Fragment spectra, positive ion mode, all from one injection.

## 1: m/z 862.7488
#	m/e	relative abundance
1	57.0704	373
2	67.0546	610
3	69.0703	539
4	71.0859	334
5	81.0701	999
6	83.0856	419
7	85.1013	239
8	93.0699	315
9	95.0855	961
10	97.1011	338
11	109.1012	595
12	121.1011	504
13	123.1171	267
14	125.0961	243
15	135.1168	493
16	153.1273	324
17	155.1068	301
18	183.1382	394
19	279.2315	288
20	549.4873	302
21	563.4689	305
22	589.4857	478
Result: Ion C53H100NO7+, likely [M+NH4]+ of C53H96O7; structure open. Likely class: Glycerolipids. (p = 0.93). It comes off at 194 s.
Peak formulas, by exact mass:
- 57.0704: C4H9+
- 67.0546: C5H7+
- 69.0703: C5H9+
- 71.0859: C5H11+
- 81.0701: C6H9+
- 83.0856: C6H11+
- 85.1013: C6H13+
- 93.0699: C7H9+
- 95.0855: C7H11+
- 97.1011: C7H13+
- 109.1012: C8H13+
- 121.1011: C9H13+
- 123.1171: C9H15+
- 125.0961: C8H13O+
- 135.1168: C10H15+
- 153.1273: C10H17O+
- 155.1068: C9H15O2+
- 183.1382: C11H19O2+
- 279.2315: C18H31O2+
- 549.4873: C35H65O4+
- 563.4689: C35H63O5+
- 589.4857: C37H65O5+

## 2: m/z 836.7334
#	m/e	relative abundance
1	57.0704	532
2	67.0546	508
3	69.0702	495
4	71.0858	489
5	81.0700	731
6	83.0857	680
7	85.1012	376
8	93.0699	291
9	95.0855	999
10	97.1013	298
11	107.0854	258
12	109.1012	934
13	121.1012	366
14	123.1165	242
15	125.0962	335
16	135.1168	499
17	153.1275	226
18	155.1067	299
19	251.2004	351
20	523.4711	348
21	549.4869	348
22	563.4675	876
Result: Best ion formula, uncertain: C51H98NO7+. It comes off at 193 s.
Peak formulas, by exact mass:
- 57.0704: C4H9+
- 67.0546: C5H7+
- 69.0702: C5H9+
- 71.0858: C5H11+
- 81.0700: C6H9+
- 83.0857: C6H11+
- 85.1012: C6H13+
- 93.0699: C7H9+
- 95.0855: C7H11+
- 97.1013: C7H13+
- 107.0854: C8H11+
- 109.1012: C8H13+
- 121.1012: C9H13+
- 123.1165: C9H15+
- 125.0962: C8H13O+
- 135.1168: C10H15+
- 153.1275: C10H17O+
- 155.1067: C9H15O2+
- 251.2004: C16H27O2+
- 523.4711: C33H63O4+
- 549.4869: C35H65O4+
- 563.4675: C35H63O5+

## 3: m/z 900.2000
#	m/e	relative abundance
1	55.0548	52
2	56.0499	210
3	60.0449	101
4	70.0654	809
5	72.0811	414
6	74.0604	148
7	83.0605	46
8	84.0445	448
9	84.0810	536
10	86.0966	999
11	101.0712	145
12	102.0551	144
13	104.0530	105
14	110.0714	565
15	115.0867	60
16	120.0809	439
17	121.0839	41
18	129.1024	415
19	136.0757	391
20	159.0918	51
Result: Low-mass fragments fit 159.0918 C10H11N2+, 129.1024 C6H13N2O+, 120.0809 C8H10N+, 115.0867 C5H11N2O+, 102.0551 C4H8NO2+, 101.0712 C4H9N2O+, 86.0966 C5H12N+, 84.0810 C5H10N+, 84.0445 C4H6NO+, 74.0604 C3H8NO+, 72.0811 C4H10N+, 70.0654 C4H8N+, 60.0449 C2H6NO+, 56.0499 C3H6N+, 55.0548 C4H7+. Commonly read as 120.0809 (phenylalanine immonium), 86.0966 (leucine or isoleucine immonium), 84.0810 (lysine or pipecolate immonium), though other structures fit. It comes off at 127 s.

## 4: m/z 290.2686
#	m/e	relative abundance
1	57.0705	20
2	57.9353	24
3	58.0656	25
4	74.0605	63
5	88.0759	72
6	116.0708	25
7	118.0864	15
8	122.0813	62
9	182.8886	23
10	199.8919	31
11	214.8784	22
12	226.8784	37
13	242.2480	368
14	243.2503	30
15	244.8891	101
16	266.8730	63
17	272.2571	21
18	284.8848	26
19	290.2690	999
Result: Ion C16H36NO3+, likely [M+H]+ of C16H35NO3; structure open. (p = 0.80). It comes off at 138 s.
Peak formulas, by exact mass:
- 57.0705: C4H9+
- 58.0656: C3H8N+
- 74.0605: C3H8NO+
- 88.0759: C4H10NO+
- 116.0708: C5H10NO2+
- 118.0864: C5H12NO2+
- 122.0813: C4H12NO3+
- 242.2480: C15H32NO+ (CH4O2 lost)
- 272.2571: C16H34NO2+ (H2O lost)
- 290.2690: C16H36NO3+ precursor

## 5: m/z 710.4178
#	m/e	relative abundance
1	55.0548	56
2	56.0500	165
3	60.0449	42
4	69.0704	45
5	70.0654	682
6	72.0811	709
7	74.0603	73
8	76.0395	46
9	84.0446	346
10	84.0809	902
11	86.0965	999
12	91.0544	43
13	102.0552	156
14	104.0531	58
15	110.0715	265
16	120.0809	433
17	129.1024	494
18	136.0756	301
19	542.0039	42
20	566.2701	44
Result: Low-mass fragments fit 120.0809 C8H10N+, 102.0552 C4H8NO2+, 86.0965 C5H12N+, 84.0809 C5H10N+, 84.0446 C4H6NO+, 74.0603 C3H8NO+, 72.0811 C4H10N+, 70.0654 C4H8N+, 56.0500 C3H6N+, 55.0548 C4H7+. Commonly read as 120.0809 (phenylalanine immonium), 86.0965 (leucine or isoleucine immonium), 84.0809 (lysine or pipecolate immonium), though other structures fit. It comes off at 122 s.

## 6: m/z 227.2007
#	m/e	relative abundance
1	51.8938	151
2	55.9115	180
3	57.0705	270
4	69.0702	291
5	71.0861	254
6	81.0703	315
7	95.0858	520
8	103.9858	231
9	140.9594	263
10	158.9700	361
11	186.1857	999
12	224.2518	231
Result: Best ion formula, uncertain: C14H27O2+. It comes off at 147 s.

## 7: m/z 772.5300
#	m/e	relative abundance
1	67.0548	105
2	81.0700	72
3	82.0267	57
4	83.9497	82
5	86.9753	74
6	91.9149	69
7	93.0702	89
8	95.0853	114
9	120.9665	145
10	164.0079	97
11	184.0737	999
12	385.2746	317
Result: Low-mass fragments fit 95.0853 C7H11+, 93.0702 C7H9+, 81.0700 C6H9+, 67.0548 C5H7+. It comes off at 159 s.

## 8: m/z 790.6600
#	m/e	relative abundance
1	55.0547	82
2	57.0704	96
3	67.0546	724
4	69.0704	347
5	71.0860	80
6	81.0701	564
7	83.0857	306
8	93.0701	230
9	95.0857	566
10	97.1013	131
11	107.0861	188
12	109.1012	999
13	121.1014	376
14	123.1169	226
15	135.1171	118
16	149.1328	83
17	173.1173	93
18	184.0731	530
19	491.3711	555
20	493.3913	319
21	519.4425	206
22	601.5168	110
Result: Low-mass fragments fit 149.1328 C11H17+, 135.1171 C10H15+, 123.1169 C9H15+, 121.1014 C9H13+, 109.1012 C8H13+, 107.0861 C8H11+, 97.1013 C7H13+, 95.0857 C7H11+, 93.0701 C7H9+, 83.0857 C6H11+, 81.0701 C6H9+, 71.0860 C5H11+, 69.0704 C5H9+, 67.0546 C5H7+, 57.0704 C4H9+, 55.0547 C4H7+. It comes off at 166 s.

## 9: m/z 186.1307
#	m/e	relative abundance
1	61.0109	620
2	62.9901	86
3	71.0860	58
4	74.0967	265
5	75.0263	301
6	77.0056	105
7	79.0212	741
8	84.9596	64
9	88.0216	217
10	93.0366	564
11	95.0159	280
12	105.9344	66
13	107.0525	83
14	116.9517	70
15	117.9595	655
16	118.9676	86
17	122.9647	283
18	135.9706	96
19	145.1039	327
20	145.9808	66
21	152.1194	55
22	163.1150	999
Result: Low-mass fragments fit 74.0967 C4H12N+, 71.0860 C5H11+. It comes off at 129 s.

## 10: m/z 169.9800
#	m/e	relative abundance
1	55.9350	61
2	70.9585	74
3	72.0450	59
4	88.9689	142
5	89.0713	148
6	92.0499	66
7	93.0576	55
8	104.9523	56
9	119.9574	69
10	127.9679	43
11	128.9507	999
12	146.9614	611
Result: Likely inorganic or metal-containing ion. (p = 0.80). It comes off at 177 s.

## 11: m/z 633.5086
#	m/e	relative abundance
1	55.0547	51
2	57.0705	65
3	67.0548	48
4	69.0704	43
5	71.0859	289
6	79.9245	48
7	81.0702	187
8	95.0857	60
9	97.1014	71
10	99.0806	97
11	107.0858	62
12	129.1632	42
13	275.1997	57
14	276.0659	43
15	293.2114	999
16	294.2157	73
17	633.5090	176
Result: Formula candidates: C39H69O6+, score 0.84. Top candidate: [M+H]+ of C39H68O6. If C39H69O6+: main product ions: 293.2114 C18H29O3+, 275.1997 C18H27O2+, 129.1632 C9H21+, 107.0858 C8H11+, 99.0806 C6H11O+, 97.1014 C7H13+, 95.0857 C7H11+, 81.0702 C6H9+, 71.0859 C5H11+, 69.0704 C5H9+, 67.0548 C5H7+, 57.0705 C4H9+, 55.0547 C4H7+. It comes off at 168 s.

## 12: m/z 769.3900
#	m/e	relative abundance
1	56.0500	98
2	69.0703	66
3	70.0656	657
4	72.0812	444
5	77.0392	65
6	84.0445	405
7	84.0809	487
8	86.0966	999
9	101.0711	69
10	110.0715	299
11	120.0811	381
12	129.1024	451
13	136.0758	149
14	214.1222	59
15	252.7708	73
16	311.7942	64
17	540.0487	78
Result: Low-mass fragments fit 129.1024 C6H13N2O+, 120.0811 C8H10N+, 101.0711 C4H9N2O+, 86.0966 C5H12N+, 84.0809 C5H10N+, 84.0445 C4H6NO+, 77.0392 C6H5+, 72.0812 C4H10N+, 70.0656 C4H8N+, 69.0703 C5H9+, 56.0500 C3H6N+. Commonly read as 120.0811 (phenylalanine immonium), 86.0966 (leucine or isoleucine immonium), 84.0809 (lysine or pipecolate immonium), though other structures fit. It comes off at 131 s.

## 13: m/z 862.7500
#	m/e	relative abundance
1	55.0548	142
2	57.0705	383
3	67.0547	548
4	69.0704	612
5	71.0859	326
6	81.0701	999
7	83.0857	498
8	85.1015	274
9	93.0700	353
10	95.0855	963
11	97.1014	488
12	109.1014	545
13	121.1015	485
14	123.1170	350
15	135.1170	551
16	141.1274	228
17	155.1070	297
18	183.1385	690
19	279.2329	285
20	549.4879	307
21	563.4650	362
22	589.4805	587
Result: Ion C53H100NO7+, likely [M+NH4]+ of C53H96O7; structure open. (p = 0.92). It comes off at 163 s.
Peak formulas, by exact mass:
- 55.0548: C4H7+
- 57.0705: C4H9+
- 67.0547: C5H7+
- 69.0704: C5H9+
- 71.0859: C5H11+
- 81.0701: C6H9+
- 83.0857: C6H11+
- 85.1015: C6H13+
- 93.0700: C7H9+
- 95.0855: C7H11+
- 97.1014: C7H13+
- 109.1014: C8H13+
- 121.1015: C9H13+
- 123.1170: C9H15+
- 135.1170: C10H15+
- 141.1274: C9H17O+
- 155.1070: C9H15O2+
- 183.1385: C11H19O2+
- 279.2329: C18H31O2+
- 549.4879: C35H65O4+
- 563.4650: C35H63O5+
- 589.4805: C37H65O5+

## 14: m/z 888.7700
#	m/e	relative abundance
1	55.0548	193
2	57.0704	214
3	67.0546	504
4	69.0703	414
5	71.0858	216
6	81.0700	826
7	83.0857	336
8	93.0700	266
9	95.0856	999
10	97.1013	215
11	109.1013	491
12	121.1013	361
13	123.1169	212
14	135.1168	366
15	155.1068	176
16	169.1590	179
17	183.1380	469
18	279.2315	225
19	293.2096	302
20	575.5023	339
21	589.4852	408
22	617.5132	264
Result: Ion C55H102NO7+, likely [M+NH4]+ of C55H98O7; structure open. (p = 0.80). It comes off at 179 s.
Peak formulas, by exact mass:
- 55.0548: C4H7+
- 57.0704: C4H9+
- 67.0546: C5H7+
- 69.0703: C5H9+
- 71.0858: C5H11+
- 81.0700: C6H9+
- 83.0857: C6H11+
- 93.0700: C7H9+
- 95.0856: C7H11+
- 97.1013: C7H13+
- 109.1013: C8H13+
- 121.1013: C9H13+
- 123.1169: C9H15+
- 135.1168: C10H15+
- 155.1068: C9H15O2+
- 169.1590: C11H21O+
- 183.1380: C11H19O2+
- 279.2315: C18H31O2+
- 293.2096: C18H29O3+
- 575.5023: C37H67O4+
- 589.4852: C37H65O5+
- 617.5132: C39H69O5+

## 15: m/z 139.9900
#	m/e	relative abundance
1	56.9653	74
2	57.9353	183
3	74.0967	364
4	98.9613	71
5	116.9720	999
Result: Likely inorganic or metal-containing ion. (p = 0.80). It comes off at 118 s.

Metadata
Instrument: Q Exactive
This injection: run type: blank
Data set: ABX 3D Mouse Plates 22-28
Tags: 3DMouse
MassIVE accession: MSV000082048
